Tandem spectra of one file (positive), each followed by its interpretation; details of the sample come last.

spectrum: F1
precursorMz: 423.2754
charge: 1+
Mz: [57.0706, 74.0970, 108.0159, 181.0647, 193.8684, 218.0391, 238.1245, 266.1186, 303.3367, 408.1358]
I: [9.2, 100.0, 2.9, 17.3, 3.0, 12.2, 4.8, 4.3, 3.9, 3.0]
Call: Ranked ion formulas (unconfirmed): C25H35N4O2+ (score 0.22, explains 51%). Small ions: 74.0970 C4H12N+. Retention 460 s.

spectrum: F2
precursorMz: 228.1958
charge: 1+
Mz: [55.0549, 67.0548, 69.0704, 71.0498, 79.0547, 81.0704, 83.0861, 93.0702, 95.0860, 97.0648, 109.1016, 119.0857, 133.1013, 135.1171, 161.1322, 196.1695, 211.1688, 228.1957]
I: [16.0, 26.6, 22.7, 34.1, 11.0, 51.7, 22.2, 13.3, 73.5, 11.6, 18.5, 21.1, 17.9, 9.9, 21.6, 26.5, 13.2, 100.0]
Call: C13H26NO2+; most likely C13H25NO2 as [M+H]+. No structure assigned. Retention 470 s.

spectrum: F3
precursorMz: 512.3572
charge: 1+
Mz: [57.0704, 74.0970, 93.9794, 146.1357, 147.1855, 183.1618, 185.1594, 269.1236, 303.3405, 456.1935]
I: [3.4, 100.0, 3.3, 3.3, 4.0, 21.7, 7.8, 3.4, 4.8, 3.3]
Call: Ranked ion formulas (unconfirmed): C28H50NO7+ (score 0.10, explains 54%). Small ions: 74.0970 C4H12N+. Retention 486 s.

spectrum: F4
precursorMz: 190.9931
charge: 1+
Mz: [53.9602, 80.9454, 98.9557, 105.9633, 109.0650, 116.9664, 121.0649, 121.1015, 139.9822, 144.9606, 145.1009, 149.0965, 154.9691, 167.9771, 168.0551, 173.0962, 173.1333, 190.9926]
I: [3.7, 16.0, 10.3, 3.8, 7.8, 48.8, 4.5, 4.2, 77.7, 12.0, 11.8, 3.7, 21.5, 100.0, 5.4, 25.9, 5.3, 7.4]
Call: Likely inorganic or metal-containing ion. Retention 498 s.

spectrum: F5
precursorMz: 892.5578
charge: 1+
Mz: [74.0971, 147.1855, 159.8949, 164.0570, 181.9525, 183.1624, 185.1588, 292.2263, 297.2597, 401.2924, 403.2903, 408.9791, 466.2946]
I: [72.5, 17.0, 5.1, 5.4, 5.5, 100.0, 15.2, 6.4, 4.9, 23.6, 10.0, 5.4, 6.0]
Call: Small ions: 164.0570 C6H6N5O+, 74.0971 C4H12N+. Retention 501 s.

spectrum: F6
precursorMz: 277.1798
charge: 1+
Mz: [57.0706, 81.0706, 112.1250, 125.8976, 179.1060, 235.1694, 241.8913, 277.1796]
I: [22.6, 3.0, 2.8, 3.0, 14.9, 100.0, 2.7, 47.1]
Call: Main product ions: 235.1694 C15H23O2+, 57.0706 C4H9+. Tentatively (2,6-ditert-butyl-4-formylphenyl) acetate, CC(=O)Oc1c(C(C)(C)C)cc(C=O)cc1C(C)(C)C or a related isomer (C17H24O3, [M+H]+). Retention 503 s.
Candidates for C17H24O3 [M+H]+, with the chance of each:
- (2,6-ditert-butyl-4-formylphenyl) acetate, CC(=O)Oc1c(C(C)(C)C)cc(C=O)cc1C(C)(C)C (0.21)
- (2,4-ditert-butyl-6-formylphenyl) acetate, CC(=O)Oc1c(C=O)cc(C(C)(C)C)cc1C(C)(C)C (0.05)
- (3,6-ditert-butyl-2-formylphenyl) acetate, CC(=O)Oc1c(C(C)(C)C)ccc(C(C)(C)C)c1C=O (0.03)
- CC(=O)OC=C1C=C(C(C)(C)C)C(=O)C(C(C)(C)C)=C1 (0.03)
- not listed (0.68)

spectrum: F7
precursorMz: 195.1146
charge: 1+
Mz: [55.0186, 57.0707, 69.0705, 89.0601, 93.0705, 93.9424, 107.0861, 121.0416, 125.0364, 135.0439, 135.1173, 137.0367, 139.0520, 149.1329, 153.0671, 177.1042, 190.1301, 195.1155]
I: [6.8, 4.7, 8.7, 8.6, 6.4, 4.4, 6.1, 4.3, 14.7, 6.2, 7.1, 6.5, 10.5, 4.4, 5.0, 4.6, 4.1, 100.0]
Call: C8H20O3P+; most likely C8H19O3P as [M+H]+. No structure assigned. Likely class: Organic phosphonic acids and derivatives. A better scan would help confirm this. Retention 510 s.
Candidates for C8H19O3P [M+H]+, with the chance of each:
- Octylphosphonic acid, CCCCCCCCP(=O)(O)O (0.25)
- not listed (0.75)

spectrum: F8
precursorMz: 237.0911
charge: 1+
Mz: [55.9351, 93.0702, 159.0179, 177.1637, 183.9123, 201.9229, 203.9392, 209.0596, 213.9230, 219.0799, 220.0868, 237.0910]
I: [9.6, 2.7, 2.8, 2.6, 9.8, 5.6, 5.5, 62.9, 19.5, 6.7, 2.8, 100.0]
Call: C16H13O2+; most likely C16H12O2 as [M+H]+. No structure assigned. A better scan would help confirm this. Retention 512 s.
Candidates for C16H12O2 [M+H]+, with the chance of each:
- 2-Ethylanthraquinone, CCc1ccc2c(c1)C(=O)c1ccccc1C2=O (0.07)
- 1-prop-2-enylxanthen-9-one, C=CCc1cccc2oc3ccccc3c(=O)c12 (0.04)
- not listed (0.89)

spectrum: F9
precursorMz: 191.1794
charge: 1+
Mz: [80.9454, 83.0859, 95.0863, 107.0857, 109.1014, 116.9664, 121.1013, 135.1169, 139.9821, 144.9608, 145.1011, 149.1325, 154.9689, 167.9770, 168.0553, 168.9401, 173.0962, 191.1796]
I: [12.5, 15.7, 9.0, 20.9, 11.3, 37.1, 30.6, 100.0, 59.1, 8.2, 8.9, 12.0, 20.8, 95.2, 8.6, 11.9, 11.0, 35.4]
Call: Ion formula C14H23+; adduct and structure open. Retention 527 s.

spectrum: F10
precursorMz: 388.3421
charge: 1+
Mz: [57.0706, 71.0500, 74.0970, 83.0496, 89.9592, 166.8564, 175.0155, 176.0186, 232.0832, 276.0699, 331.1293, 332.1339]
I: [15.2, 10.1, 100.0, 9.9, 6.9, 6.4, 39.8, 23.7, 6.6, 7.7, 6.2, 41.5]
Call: Fragments: 74.0970 C4H12N+, 71.0500 C4H7O+, 57.0706 C4H9+. Ion formula probably C22H46NO4+. Retention 543 s.

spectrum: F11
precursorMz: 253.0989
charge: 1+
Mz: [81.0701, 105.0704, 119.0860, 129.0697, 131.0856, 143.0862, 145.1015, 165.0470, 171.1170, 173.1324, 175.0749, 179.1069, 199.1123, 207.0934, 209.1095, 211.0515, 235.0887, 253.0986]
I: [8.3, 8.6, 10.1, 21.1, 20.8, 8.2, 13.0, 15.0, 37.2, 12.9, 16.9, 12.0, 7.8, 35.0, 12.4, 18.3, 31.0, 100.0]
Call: C14H18ClO2+; most likely C14H17ClO2 as [M+H]+. No structure assigned. Retention 543 s.

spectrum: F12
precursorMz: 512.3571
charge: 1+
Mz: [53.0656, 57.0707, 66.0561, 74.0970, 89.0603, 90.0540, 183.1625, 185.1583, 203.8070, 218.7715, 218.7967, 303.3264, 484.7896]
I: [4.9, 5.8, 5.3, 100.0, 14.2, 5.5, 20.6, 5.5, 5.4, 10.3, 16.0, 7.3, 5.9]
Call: Ranked ion formulas (unconfirmed): C28H50NO7+ (score 0.09, explains 41%). Small ions: 89.0603 C4H9O2+, 74.0970 C4H12N+. Retention 546 s.

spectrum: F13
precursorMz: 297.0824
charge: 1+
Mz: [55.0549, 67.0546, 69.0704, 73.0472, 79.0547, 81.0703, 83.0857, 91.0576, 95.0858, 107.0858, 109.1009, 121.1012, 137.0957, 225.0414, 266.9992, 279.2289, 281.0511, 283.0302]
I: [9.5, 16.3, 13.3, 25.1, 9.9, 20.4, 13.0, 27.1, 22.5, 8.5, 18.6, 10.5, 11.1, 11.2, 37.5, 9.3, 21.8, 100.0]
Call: Small ions: 95.0858 C7H11+, 83.0857 C6H11+, 81.0703 C6H9+, 69.0704 C5H9+, 67.0546 C5H7+. Retention 572 s.

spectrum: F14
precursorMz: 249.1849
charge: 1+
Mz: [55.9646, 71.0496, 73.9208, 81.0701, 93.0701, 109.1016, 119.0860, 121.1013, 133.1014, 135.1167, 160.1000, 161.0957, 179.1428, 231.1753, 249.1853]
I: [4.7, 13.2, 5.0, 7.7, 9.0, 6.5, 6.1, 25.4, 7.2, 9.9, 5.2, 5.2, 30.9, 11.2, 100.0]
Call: C16H25O2+; most likely C16H24O2 as [M+H]+. No structure assigned. Retention 573 s.

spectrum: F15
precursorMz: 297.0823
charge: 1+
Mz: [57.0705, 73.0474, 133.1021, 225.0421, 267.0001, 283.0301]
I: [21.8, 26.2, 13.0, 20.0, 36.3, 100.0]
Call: Probably not a sample metabolite as such: iron adduct ion, FeC10H25O4S+. Retention 611 s.

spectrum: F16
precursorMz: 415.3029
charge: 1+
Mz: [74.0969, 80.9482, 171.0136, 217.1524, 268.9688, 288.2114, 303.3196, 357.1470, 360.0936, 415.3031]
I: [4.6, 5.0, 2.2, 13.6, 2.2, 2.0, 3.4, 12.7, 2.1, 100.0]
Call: Ion formula C21H44NaO6+; adduct and structure open. This ion alone may not settle the call. Retention 613 s.

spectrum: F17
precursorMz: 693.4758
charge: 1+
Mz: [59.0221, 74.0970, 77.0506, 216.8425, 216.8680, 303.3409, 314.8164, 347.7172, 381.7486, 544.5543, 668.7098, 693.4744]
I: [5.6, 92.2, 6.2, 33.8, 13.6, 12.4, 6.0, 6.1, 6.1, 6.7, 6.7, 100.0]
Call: Ion formula C34H70NaO12+; adduct and structure open. This ion alone may not settle the call. Some main peaks are unassigned, so the spectrum may be mixed. Retention 620 s.

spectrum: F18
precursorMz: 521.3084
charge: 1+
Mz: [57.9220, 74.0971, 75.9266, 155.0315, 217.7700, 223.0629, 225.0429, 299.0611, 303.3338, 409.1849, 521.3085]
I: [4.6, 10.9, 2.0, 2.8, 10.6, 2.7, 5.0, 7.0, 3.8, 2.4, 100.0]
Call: Ion formula C27H46NaO8+; adduct and structure open. This ion alone may not settle the call. Retention 623 s.

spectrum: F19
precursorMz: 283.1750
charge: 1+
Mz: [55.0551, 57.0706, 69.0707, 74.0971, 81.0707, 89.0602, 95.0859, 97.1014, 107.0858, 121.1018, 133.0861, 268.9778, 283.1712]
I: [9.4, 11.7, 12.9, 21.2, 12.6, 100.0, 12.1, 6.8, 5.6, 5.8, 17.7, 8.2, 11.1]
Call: Likely Hexaethylene glycol, OCCOCCOCCOCCOCCOCCO (C12H26O7, [M+H]+). Retention 625 s.
Candidates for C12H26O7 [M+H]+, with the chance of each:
- Hexaethylene glycol, OCCOCCOCCOCCOCCOCCO (0.89)
- not listed (0.11)

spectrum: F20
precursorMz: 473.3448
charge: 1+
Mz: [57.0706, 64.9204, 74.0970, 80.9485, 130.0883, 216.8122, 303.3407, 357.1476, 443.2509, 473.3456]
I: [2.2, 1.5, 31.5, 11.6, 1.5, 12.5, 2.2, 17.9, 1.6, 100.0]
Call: Ion formula C24H50NaO7+; adduct and structure open. This ion alone may not settle the call. Retention 635 s.

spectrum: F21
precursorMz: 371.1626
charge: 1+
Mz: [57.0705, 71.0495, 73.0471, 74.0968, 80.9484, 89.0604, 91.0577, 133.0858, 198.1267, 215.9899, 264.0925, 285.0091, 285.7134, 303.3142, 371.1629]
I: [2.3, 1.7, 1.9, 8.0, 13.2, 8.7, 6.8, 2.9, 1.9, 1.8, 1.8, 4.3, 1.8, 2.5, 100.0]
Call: Likely siloxane background ion. A better scan would help confirm this. Retention 637 s.

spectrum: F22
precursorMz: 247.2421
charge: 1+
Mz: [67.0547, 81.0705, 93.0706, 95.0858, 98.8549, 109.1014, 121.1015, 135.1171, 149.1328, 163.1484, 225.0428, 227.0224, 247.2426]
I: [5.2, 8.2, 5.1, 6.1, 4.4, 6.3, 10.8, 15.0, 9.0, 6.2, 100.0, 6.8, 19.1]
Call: Ion formula C18H31+; adduct and structure open. Some main peaks are unassigned, so the spectrum may be mixed. Retention 652 s.

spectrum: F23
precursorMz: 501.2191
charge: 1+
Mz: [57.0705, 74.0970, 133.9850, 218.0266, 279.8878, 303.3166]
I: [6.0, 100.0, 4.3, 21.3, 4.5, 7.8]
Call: Small ions: 74.0970 C4H12N+, 57.0705 C4H9+. Retention 667 s.

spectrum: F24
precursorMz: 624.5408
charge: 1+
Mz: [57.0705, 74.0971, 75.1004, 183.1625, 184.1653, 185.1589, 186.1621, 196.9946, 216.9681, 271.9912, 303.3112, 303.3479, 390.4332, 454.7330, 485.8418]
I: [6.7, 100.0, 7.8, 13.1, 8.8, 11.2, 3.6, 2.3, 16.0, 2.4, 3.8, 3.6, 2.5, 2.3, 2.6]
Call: Small ions: 74.0971 C4H12N+, 57.0705 C4H9+. Retention 682 s.

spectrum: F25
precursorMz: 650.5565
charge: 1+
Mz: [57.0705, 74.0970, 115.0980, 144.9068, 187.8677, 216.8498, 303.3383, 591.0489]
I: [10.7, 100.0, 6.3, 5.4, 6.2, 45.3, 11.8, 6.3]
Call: Small ions: 115.0980 C4H11N4+, 74.0970 C4H12N+. Retention 684 s.

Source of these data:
Source given for the study: environmental samples
Mass spectrometer: Q Exactive HF
Preparation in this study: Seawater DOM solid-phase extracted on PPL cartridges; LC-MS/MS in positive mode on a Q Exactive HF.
This injection: extract: PPL solid-phase extraction; material: seawater dissolved organic matter; setting: incubation experiment E3; method: LC-MS/MS positive mode, Q Exactive HF
Data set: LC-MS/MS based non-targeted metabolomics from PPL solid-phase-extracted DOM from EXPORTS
Keywords: DOM, LC-MS/MS
MassIVE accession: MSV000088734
